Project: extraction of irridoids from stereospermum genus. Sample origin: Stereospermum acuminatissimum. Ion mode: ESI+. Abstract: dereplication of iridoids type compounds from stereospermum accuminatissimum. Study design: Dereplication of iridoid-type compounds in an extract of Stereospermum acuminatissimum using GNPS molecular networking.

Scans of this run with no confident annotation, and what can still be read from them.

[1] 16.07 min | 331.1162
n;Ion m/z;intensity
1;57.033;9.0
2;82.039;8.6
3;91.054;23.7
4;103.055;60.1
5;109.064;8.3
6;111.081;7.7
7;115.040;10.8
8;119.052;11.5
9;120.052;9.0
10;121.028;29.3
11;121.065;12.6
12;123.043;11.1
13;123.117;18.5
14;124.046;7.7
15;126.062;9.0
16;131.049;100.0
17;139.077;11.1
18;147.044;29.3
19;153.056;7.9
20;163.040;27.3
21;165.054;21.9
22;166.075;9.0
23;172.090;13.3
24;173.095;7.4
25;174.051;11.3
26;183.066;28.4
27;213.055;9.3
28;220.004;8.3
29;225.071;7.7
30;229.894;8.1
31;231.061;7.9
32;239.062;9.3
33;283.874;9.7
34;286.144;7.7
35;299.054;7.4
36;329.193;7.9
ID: Assigned ions: 183.066 C9H11O4+, 163.040 C9H7O3+, 147.044 C9H7O2+, 131.049 C9H7O+, 121.028 C7H5O2+, 103.055 C8H7+. C18H19O6+; most likely C18H18O6 as [M+H]+. No structure assigned.

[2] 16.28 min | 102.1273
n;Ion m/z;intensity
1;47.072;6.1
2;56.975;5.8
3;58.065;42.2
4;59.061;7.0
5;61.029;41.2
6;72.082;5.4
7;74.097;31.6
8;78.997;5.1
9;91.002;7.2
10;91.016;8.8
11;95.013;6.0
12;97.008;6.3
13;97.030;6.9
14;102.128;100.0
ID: Main product ions: 74.097 C4H12N+, 58.065 C3H8N+. C6H16N+; most likely C6H15N as [M+H]+. No structure assigned.

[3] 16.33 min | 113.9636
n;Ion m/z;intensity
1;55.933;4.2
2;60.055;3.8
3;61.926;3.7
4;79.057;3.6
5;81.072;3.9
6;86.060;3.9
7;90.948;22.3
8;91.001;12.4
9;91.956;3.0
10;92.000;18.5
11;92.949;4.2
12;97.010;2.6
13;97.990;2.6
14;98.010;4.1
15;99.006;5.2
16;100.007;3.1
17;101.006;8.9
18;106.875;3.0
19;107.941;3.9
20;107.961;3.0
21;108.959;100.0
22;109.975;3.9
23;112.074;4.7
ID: Likely inorganic or metal-containing ion.

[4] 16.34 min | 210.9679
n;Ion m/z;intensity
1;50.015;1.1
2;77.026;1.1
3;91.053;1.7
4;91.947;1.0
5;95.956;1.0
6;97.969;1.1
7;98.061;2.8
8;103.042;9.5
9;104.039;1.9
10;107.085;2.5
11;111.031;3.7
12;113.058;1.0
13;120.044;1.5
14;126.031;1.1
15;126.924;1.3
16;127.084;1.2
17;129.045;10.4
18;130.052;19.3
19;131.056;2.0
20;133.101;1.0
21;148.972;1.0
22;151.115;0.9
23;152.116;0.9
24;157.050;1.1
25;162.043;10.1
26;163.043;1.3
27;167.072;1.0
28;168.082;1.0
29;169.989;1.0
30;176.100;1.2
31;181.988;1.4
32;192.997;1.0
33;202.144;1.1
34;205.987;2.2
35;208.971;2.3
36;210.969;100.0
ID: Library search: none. Formula: undetermined.

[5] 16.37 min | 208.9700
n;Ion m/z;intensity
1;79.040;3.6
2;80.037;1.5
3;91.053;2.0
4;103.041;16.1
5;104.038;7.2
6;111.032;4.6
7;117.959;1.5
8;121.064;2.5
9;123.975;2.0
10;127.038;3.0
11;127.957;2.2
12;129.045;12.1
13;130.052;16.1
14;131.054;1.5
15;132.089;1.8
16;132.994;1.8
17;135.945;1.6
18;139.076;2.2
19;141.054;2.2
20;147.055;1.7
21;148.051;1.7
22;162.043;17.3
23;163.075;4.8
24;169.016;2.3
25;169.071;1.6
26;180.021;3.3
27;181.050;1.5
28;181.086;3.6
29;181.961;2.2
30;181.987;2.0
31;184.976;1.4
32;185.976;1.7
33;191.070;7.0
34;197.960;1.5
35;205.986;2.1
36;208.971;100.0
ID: Assigned ions: 181.961 C7H5BrN+, 129.045 C8H5N2+. C8H6BrN2+; most likely C8H5BrN2 as [M+H]+. No structure assigned.

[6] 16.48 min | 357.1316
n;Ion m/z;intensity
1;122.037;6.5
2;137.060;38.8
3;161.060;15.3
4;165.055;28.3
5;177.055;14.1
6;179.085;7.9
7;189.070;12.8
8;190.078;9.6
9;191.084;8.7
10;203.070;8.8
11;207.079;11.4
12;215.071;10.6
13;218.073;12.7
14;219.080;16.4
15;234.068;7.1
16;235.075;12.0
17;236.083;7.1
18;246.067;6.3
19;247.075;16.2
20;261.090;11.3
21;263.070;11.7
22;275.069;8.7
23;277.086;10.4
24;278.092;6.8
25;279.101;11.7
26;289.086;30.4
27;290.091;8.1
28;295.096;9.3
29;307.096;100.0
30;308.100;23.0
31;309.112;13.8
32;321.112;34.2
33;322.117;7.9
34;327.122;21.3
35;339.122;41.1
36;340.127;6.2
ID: Fragment formulas: 339.122 C20H19O5+, 321.112 C20H17O4+, 307.096 C19H15O4+, 289.086 C19H13O3+, 165.055 C9H9O3+, 137.060 C8H9O2+. Tentatively Balanophonin, COc1cc(C2Oc3c(OC)cc(C=CC=O)cc3C2CO)ccc1O or a related isomer (C20H20O6, [M+H]+).
Candidates for C20H20O6 [M+H]+, with the chance of each: 0.28 Balanophonin, COc1cc(C2Oc3c(OC)cc(C=CC=O)cc3C2CO)ccc1O; 0.04 COc1cc2c(cc1O)-c1c(OC)cc(C=CC=O)cc1C(CO)C2O; 0.68 none of these

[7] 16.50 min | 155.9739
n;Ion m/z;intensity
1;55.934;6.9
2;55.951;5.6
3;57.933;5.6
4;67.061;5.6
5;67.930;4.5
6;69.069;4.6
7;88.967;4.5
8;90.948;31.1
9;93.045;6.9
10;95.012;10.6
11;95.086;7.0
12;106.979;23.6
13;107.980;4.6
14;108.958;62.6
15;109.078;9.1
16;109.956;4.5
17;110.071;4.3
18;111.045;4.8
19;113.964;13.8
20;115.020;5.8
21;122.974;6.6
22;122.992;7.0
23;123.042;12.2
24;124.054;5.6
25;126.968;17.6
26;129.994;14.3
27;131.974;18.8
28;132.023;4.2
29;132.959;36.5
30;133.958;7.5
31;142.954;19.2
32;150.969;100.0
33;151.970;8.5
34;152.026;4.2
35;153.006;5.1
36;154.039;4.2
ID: Likely inorganic or metal-containing ion.

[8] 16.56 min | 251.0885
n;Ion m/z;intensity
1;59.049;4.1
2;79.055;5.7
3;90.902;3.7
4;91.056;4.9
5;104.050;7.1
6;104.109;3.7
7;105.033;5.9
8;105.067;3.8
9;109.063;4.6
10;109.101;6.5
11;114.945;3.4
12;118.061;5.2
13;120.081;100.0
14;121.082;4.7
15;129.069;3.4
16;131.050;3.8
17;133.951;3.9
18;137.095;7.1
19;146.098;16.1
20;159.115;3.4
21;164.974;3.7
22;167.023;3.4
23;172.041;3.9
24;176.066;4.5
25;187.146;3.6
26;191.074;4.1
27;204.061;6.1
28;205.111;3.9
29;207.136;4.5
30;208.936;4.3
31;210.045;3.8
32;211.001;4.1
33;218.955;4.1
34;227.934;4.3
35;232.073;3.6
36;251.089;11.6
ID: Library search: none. Formula: undetermined. Fragments with one fitting formula: 120.081 C8H10N+, 109.101 C8H13+, 79.055 C6H7+.

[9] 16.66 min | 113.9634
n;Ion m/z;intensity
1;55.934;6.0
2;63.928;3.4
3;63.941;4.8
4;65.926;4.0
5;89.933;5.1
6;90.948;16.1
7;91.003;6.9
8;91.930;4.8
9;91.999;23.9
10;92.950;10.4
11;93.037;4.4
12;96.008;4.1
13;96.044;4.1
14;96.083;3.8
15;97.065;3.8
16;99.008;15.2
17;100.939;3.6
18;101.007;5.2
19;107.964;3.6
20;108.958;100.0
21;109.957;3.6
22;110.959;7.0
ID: Likely inorganic or metal-containing ion.

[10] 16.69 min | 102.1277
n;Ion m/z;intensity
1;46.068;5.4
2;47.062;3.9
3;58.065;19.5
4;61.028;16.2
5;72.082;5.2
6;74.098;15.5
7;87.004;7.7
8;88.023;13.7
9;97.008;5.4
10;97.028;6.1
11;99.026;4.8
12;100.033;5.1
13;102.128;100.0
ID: Tentative composition C6H16N+. This spectrum alone may not be enough to confirm it.

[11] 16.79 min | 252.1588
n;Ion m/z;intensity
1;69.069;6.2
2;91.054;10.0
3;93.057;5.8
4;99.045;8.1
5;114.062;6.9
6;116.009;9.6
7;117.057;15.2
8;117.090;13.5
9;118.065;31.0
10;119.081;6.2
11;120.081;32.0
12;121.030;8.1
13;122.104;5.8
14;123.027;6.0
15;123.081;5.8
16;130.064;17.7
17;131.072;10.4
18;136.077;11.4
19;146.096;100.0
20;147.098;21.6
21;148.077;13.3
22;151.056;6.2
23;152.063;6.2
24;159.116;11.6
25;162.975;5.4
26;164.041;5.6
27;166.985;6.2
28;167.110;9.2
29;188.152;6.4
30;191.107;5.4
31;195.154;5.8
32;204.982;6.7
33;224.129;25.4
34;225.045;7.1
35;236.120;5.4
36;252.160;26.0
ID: Main product ions: 146.096 C10H12N+, 120.081 C8H10N+. C14H22NO3+; most likely C14H21NO3 as [M+H]+. No structure assigned.

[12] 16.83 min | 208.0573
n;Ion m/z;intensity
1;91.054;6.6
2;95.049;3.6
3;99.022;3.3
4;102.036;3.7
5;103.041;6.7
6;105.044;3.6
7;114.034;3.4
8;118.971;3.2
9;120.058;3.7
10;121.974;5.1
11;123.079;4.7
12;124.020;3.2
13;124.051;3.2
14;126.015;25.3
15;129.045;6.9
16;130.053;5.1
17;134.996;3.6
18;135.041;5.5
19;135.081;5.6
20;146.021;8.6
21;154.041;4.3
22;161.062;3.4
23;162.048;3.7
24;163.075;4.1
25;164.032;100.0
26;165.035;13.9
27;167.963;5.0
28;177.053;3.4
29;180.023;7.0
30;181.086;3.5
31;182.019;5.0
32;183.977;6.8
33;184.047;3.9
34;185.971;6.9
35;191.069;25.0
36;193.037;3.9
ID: Assigned ions: 164.032 C6H5F3NO+, 146.021 C6H3F3N+, 135.041 C6H6F3+, 126.015 C6H2F2N+, 91.054 C7H7+. Tentative composition C8H9F3NO2+.
Candidates for C8H8F3NO2 [M+H]+, with the chance of each: 0.45 2-{[4-(Trifluoromethyl)-2-pyridyl]oxy}ethan-1-ol, OCCOc1cc(C(F)(F)F)ccn1; 0.55 none of these

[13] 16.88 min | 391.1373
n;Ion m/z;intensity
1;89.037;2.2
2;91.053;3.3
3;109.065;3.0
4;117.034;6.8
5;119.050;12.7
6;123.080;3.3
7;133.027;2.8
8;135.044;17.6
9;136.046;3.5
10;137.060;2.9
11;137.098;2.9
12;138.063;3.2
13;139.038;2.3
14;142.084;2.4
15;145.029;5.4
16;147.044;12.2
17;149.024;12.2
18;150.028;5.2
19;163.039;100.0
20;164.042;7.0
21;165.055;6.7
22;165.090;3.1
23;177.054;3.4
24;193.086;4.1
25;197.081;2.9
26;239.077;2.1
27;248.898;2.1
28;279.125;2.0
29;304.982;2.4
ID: C20H23O8+; most likely C20H22O8 as [M+H]+. No structure assigned.

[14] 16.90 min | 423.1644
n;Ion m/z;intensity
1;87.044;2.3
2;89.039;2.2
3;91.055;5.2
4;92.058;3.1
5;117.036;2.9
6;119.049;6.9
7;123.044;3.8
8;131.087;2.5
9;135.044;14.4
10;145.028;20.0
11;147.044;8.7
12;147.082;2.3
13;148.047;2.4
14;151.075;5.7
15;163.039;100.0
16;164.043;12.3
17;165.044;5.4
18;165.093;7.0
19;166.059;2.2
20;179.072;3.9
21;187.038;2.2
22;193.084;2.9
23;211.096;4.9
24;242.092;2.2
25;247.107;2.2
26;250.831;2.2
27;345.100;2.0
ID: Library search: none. Formula: undetermined. Fragments with one fitting formula: 91.055 C7H7+.

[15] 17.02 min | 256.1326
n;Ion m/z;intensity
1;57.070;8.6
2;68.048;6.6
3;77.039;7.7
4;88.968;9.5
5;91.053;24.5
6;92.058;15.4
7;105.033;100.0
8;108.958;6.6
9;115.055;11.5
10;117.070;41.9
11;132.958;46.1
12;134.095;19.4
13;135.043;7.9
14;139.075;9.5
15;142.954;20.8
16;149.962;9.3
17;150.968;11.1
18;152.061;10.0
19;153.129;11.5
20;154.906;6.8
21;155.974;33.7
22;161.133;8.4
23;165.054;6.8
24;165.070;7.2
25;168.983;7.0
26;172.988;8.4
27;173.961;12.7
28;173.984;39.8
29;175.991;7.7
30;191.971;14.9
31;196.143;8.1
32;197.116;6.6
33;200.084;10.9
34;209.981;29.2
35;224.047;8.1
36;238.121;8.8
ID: Peaks explained: 117.070 C9H9+, 105.033 C7H5O+. Ion formula C16H18NO2+; adduct and structure open.

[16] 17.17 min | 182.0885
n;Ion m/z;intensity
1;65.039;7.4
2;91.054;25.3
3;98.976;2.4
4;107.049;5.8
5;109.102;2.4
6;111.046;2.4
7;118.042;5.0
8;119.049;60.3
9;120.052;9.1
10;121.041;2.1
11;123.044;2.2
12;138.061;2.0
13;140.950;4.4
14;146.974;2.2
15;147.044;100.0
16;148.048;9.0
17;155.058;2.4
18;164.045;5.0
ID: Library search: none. Formula: undetermined.
